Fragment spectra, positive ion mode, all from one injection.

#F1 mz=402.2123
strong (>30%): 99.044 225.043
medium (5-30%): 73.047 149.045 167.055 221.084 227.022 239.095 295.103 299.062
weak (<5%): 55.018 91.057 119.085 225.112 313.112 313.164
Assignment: Reads as siloxane background ion. Observed at 11.8 min.

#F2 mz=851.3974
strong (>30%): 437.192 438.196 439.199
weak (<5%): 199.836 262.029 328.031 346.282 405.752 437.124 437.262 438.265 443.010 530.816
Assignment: Best ion formula, uncertain: C48H60NaO12+. Observed at 11.9 min.

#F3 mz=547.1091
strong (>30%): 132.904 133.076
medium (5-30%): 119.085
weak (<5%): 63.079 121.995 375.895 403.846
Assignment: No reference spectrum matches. No confident formula. By mass alone: 133.076 C8H9N2+, 119.085 C9H11+. Observed at 11.8 min.

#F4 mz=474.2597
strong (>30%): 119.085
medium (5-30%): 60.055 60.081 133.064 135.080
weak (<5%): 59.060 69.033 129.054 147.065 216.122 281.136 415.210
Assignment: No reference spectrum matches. Tentative formulas, best first: C25H36N3O6+ (score 0.50, explains 97%). Top candidate: [M+H]+ of C25H35N3O6. Under C25H36N3O6+: main product ions: 135.080 C9H11O+, 133.064 C9H9O+, 119.085 C9H11+, 60.081 C3H10N+, 59.060 C2H7N2+. Observed at 11.7 min.

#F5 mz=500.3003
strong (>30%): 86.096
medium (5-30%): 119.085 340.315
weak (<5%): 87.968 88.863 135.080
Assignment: Assigned ions: 119.085 C9H11+, 86.096 C5H12N+. Best ion formula, uncertain: C29H42NO6+. Observed at 11.9 min.

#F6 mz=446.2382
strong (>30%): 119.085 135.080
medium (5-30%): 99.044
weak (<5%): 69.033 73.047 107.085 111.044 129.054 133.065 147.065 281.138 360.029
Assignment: Best ion formula, uncertain: C21H36NO9+. This scan alone may not settle the call. Observed at 11.9 min.

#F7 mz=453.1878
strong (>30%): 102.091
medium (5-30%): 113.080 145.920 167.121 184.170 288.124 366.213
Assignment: Best ion formula, uncertain: C24H30NaO7+. This ion alone may not settle the call. Some main peaks are unassigned, so the spectrum may be mixed. Observed at 11.6 min.

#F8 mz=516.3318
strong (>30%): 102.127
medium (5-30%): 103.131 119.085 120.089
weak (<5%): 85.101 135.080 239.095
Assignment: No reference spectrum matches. No confident formula. By mass alone: 119.085 C9H11+, 102.127 C6H16N+. Observed at 11.7 min.

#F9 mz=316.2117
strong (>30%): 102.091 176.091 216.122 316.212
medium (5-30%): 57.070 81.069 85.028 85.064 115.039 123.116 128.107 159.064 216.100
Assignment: Main product ions: 216.122 C10H18NO4+, 176.091 C7H14NO4+, 159.064 C7H11O4+, 123.116 C9H15+, 102.091 C5H12NO+, 81.069 C6H9+. [M+H]+ of C16H29NO5; a weak lead is COC(=O)CCC(=O)OCCN1C(C)(C)CC(O)CC1(C)C or something close to it. Observed at 11.9 min.
Structure candidates for C16H29NO5 [M+H]+, most likely first: COC(=O)CCC(=O)OCCN1C(C)(C)CC(O)CC1(C)C (37%); C=C(CC(=O)OC)OOCCN1C(C)(C)CC(O)CC1(C)C (6%); COC(=O)CCC(=O)OCCN1C(C)(C)CCC(O)C1(C)C (3%); something else (54%)

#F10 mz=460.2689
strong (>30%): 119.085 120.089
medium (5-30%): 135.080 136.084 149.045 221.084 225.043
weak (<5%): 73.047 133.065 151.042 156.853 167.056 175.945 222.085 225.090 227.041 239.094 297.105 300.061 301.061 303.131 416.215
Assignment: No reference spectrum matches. No confident formula. By mass alone: 135.080 C9H11O+, 119.085 C9H11+. Observed at 11.6 min.

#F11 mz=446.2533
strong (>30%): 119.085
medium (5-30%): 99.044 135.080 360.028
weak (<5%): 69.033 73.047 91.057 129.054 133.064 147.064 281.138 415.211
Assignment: C25H36NO6+; most likely C25H32O6 as [M+NH4]+. No structure assigned. Observed at 11.7 min.
Structure candidates for C25H32O6 [M+NH4]+, most likely first: Cc1ccc(C2OC(C(O)CO)C3OC(c4ccc(C)c(C)c4)OC(C)C3O2)cc1C (13%); Cc1ccc(C2OC3COC(c4ccc(C(C)C)cc4)OC3C(C(O)CO)O2)cc1C (9%); Cc1ccc(C2OCC3OC(c4ccc(C(C)C)cc4)OC(C(O)CO)C3O2)cc1C (5%); something else (73%)

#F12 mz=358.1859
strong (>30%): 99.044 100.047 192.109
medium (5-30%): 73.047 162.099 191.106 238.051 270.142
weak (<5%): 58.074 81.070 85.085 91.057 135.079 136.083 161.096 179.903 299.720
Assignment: Assigned ions: 191.106 C12H15O2+, 161.096 C11H13O+, 135.079 C9H11O+, 99.044 C5H7O2+. Best ion formula, uncertain: C17H28NO7+. Observed at 11.9 min.

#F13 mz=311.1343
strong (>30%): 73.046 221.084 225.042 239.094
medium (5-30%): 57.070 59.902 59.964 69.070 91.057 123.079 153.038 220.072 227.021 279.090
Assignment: Reads as siloxane background ion. Observed at 11.8 min.

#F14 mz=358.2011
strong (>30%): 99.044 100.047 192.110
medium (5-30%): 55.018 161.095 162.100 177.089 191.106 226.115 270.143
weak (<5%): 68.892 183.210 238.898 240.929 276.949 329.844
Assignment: Main product ions: 191.106 C12H15O2+, 99.044 C5H7O2+. Likely Bisphenol A diglycidyl ether, CC(C)(c1ccc(OCC2CO2)cc1)c1ccc(OCC2CO2)cc1 (C21H24O4, [M+NH4]+). Likely class: Benzene and substituted derivatives. Observed at 11.8 min.
Structure candidates for C21H24O4 [M+NH4]+, most likely first: Bisphenol A diglycidyl ether, CC(C)(c1ccc(OCC2CO2)cc1)c1ccc(OCC2CO2)cc1 (71%); C=CC(=O)OCCOc1ccc(C(C)(C)c2ccc(OC)cc2)cc1 (6%); something else (23%)

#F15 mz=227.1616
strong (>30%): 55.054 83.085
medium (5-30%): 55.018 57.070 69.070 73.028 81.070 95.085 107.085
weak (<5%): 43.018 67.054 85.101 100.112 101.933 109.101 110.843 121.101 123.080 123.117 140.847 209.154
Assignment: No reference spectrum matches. Tentative formulas, best first: C11H24NaO3+ (score 0.22, explains 85%). By mass alone: 57.070 C4H9+. Observed at 11.9 min.

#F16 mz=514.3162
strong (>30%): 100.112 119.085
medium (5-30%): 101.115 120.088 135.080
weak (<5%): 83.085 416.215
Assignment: Assigned ions: 135.080 C9H11O+, 119.085 C9H11+, 100.112 C6H14N+. Best ion formula, uncertain: C30H44NO6+. Observed at 11.6 min.

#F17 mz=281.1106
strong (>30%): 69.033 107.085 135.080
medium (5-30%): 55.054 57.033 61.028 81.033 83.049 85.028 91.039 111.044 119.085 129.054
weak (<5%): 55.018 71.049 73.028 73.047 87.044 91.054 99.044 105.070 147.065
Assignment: Main product ions: 135.080 C9H11O+, 107.085 C8H11+. C13H17N2O5+; most likely C13H16N2O5 as [M+H]+. No structure assigned. Observed at 11.9 min.

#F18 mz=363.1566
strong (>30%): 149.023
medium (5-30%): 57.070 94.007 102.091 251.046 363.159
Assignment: Fragments: 149.023 C8H5O3+, 57.070 C4H9+. Best ion formula, uncertain: C21H24NaO4+. Observed at 11.7 min.

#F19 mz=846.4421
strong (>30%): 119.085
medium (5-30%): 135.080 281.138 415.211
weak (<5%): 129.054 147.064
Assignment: Best ion formula, uncertain: C48H64NO12+. This ion alone may not settle the call. Observed at 11.7 min.

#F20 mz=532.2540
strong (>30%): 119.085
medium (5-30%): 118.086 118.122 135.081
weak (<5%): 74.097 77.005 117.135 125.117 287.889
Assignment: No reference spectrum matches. Tentative formulas, best first: C28H38NO9+ (score 0.76, explains 74%). Under C28H38NO9+: fragments: 135.081 C9H11O+, 119.085 C9H11+. Observed at 11.6 min.

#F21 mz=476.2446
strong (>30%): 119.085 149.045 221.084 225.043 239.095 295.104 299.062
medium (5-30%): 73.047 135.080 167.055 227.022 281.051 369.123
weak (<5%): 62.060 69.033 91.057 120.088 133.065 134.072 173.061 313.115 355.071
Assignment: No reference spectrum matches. No confident formula. By mass alone: 135.080 C9H11O+, 119.085 C9H11+. Observed at 11.9 min.

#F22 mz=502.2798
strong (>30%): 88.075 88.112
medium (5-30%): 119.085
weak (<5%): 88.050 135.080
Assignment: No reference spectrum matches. Tentative formulas, best first: C28H40NO7+ (score 0.76, explains 95%). Under C28H40NO7+: peaks explained: 135.080 C9H11O+, 119.085 C9H11+. Observed at 11.9 min.

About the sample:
Species: Homo sapiens
Instrument: Orbitrap Eclipse
Material: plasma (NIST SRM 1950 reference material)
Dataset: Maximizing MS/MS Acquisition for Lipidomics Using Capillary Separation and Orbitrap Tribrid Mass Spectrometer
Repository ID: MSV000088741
